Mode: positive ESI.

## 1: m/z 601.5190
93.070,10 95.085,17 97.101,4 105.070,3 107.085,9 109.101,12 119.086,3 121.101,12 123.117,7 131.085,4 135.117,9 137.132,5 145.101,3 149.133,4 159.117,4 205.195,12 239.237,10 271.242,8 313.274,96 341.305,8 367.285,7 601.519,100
Ion formula probably C39H69O4+. Eluted at 2917 s.
Annotated peaks: 93.070 = C7H9+ | 95.085 = C7H11+ | 97.101 = C7H13+ | 107.085 = C8H11+ | 109.101 = C8H13+ | 121.101 = C9H13+ | 123.117 = C9H15+ | 135.117 = C10H15+ | 137.132 = C10H17+ | 149.133 = C11H17+ | 159.117 = C12H15+ | 205.195 = C15H25+ | 239.237 = C16H31O+ | 271.242 = C20H31+ | 313.274 = C19H37O3+ | 341.305 = C21H41O3+ | 367.285 = C22H39O4+ | 601.519 = C39H69O4+ (precursor)

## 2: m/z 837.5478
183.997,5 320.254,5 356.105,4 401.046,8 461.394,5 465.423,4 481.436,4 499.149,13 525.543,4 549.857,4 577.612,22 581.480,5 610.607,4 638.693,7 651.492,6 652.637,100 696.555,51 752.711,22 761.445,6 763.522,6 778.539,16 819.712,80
Ion formula probably C43H82O13P+. This ion alone may not settle the call. Some main peaks are unassigned, so the spectrum may be mixed. Eluted at 2929 s.

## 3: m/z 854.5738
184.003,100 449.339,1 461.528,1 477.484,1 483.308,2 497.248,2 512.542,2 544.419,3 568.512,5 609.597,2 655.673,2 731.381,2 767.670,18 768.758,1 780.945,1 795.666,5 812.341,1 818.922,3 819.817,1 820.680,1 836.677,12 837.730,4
Ion formula probably C43H85NO13P+. A better scan would help confirm this. Eluted at 2907 s.

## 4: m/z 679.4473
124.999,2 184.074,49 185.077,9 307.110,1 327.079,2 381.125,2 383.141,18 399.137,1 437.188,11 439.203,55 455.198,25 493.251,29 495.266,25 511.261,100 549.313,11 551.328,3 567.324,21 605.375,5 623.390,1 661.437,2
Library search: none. Formula candidates: C42H64O5P+ 0.43. Eluted at 2924 s.

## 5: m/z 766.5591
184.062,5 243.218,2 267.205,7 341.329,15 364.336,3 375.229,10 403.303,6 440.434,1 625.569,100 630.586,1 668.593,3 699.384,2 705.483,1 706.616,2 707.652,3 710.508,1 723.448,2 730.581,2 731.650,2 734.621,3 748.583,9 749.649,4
Ion formula probably C40H81NO10P+. Eluted at 2947 s.
Annotated peaks: 375.229 = C19H36O5P+ | 625.569 = C39H78O3P+

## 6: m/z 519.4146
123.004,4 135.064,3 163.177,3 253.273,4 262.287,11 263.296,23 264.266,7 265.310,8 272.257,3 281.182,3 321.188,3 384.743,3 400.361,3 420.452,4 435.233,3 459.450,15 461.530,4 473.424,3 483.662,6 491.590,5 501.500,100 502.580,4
Ion formula probably C31H55N2O4+. A better scan would help confirm this. Eluted at 2907 s.

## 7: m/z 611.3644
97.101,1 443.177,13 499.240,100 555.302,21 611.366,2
Ion formula probably C40H52O3P+. Eluted at 2910 s.
Candidates for C40H51O3P [M+H]+, with the chance of each: CC(C)(C)c1ccc(OP(Oc2ccc(-c3ccccc3)cc2)Oc2ccc(C(C)(C)C)cc2C(C)(C)C)c(C(C)(C)C)c1 (in silico) (0.10) | not listed (0.90)
Annotated peaks: 443.177 = C28H28O3P+ | 499.240 = C32H36O3P+ | 555.302 = C36H44O3P+ loss of C4H8 | 611.366 = C40H52O3P+ (precursor)

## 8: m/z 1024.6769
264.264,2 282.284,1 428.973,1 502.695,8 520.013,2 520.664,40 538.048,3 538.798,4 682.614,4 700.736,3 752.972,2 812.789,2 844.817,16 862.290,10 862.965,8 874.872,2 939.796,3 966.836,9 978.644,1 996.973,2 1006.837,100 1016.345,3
Ion formula probably C52H98NO18+. Some main peaks are unassigned, so the spectrum may be mixed. Eluted at 2938 s.

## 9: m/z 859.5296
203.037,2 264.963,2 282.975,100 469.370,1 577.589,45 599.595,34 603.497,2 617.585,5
Ion formula probably C43H81NaO13P+. A better scan would help confirm this. Eluted at 2937 s.

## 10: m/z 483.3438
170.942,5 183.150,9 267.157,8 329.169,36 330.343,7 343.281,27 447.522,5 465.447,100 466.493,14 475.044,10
Ion formula probably C29H48NaO4+. This ion alone may not settle the call. Eluted at 2908 s.

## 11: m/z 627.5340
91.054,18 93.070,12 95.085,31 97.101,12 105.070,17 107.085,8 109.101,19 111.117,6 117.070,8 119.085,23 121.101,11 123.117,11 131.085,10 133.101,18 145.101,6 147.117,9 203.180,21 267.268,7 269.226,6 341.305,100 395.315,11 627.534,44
Ion formula probably C41H71O4+. Eluted at 2949 s.
Annotated peaks: 91.054 = C7H7+ | 93.070 = C7H9+ | 95.085 = C7H11+ | 97.101 = C7H13+ | 105.070 = C8H9+ | 107.085 = C8H11+ | 109.101 = C8H13+ | 111.117 = C8H15+ | 117.070 = C9H9+ | 119.085 = C9H11+ | 121.101 = C9H13+ | 123.117 = C9H15+ | 131.085 = C10H11+ | 133.101 = C10H13+ | 145.101 = C11H13+ | 147.117 = C11H15+ | 203.180 = C15H23+ | 267.268 = C18H35O+ | 269.226 = C20H29+ | 341.305 = C21H41O3+ | 395.315 = C24H43O4+ | 627.534 = C41H71O4+ (precursor)

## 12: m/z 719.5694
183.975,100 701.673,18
Ion formula probably C39H80N2O7P+. Eluted at 2915 s.

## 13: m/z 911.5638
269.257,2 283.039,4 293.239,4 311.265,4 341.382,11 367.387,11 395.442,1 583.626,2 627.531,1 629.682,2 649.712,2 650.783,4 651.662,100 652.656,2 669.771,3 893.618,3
Ion formula C49H84O13P+; adduct and structure open. A better scan would help confirm this. Some main peaks are unassigned, so the spectrum may be mixed. Eluted at 2917 s.

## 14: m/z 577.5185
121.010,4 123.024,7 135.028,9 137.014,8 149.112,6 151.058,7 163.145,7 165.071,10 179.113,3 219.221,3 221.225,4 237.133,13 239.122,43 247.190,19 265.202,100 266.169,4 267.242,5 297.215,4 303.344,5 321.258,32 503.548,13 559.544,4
Ion formula C37H69O4+; adduct and structure open. A better scan would help confirm this. Eluted at 2906 s.

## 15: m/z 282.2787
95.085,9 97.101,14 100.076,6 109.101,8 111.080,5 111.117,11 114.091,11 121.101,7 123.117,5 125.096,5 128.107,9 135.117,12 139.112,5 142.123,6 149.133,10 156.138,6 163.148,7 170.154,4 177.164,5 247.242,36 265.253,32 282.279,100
A weak lead: FA 18:1 amide, C18H35NO, [M+H]+. Eluted at 2928 s.
Annotated peaks: 95.085 = C7H11+ | 97.101 = C7H13+ | 100.076 = C5H10NO+ | 109.101 = C8H13+ | 111.080 = C7H11O+ | 111.117 = C8H15+ | 114.091 = C6H12NO+ | 121.101 = C9H13+ | 123.117 = C9H15+ | 125.096 = C8H13O+ | 128.107 = C7H14NO+ | 135.117 = C10H15+ | 139.112 = C9H15O+ | 142.123 = C8H16NO+ | 149.133 = C11H17+ | 156.138 = C9H18NO+ | 170.154 = C10H20NO+ | 247.242 = C18H31+ loss of H2O + NH3 | 265.253 = C18H33O+ loss of NH3 | 282.279 = C18H36NO+ (precursor)

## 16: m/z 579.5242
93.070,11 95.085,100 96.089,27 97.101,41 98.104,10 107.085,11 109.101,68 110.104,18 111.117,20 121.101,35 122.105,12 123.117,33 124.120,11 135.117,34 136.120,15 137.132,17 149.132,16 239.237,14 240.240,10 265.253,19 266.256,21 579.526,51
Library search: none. Formula candidates: C39H67N2O+ 0.16. Small ions: 149.132 C11H17+, 137.132 C10H17+, 135.117 C10H15+, 123.117 C9H15+, 121.101 C9H13+, 111.117 C8H15+, 109.101 C8H13+, 107.085 C8H11+, 97.101 C7H13+, 95.085 C7H11+, 93.070 C7H9+. Eluted at 2945 s.

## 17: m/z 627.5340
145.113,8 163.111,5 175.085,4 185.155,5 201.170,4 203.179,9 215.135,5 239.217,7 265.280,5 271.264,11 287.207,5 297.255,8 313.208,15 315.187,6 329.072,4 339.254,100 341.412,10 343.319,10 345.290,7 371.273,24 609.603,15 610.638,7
Likely formula C41H72O5 ([M+H-H2O]+, ion C41H71O4+). A better scan would help confirm this. Eluted at 2893 s.
Annotated peaks: 203.179 = C15H23+ | 271.264 = C17H35O2+ | 339.254 = C20H35O4+

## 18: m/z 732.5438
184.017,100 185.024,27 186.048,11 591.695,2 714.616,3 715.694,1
Ion formula probably C40H77NO8P+. The selected precursor is its M+2 isotope peak. Eluted at 2900 s.

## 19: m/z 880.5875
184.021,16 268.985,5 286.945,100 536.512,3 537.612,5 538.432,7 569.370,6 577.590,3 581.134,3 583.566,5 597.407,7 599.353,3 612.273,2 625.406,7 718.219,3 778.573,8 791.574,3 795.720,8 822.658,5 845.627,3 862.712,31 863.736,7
Ion formula probably C45H87NO13P+. This ion alone may not settle the call. Eluted at 2944 s.

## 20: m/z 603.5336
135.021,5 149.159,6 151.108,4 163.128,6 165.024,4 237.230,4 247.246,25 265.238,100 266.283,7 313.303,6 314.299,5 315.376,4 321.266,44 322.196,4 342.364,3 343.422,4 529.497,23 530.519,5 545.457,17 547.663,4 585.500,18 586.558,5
Ion formula probably C39H71O4+. Some main peaks are unassigned, so the spectrum may be mixed. Eluted at 2902 s.

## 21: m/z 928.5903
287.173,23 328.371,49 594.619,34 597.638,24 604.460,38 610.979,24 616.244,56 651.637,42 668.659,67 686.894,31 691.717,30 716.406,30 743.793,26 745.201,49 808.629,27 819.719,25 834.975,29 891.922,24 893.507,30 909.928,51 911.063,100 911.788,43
Ion formula probably C49H87NO13P+. Some main peaks are unassigned, so the spectrum may be mixed. Eluted at 2913 s.

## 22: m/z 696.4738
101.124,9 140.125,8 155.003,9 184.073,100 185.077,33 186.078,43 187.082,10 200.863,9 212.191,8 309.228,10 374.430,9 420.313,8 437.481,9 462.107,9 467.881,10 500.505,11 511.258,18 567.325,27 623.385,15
Ion formula probably C42H67NO5P+. A better scan would help confirm this. Eluted at 2925 s.
Annotated peaks: 184.073 = C5H15NO4P+ | 567.325 = C34H48O5P+ | 623.385 = C38H56O5P+ loss of C4H11N

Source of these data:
Source: Homo sapiens
Mass spectrometer: LTQ Orbitrap Velos
Preparation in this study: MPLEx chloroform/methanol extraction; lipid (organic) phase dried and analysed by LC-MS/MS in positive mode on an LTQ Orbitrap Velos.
Sample: treatment: MERS-CoV delta35 mutant infection; time: 12 hours; material: Calu-3 2B4 cells; method: lipidomics, positive mode
Title: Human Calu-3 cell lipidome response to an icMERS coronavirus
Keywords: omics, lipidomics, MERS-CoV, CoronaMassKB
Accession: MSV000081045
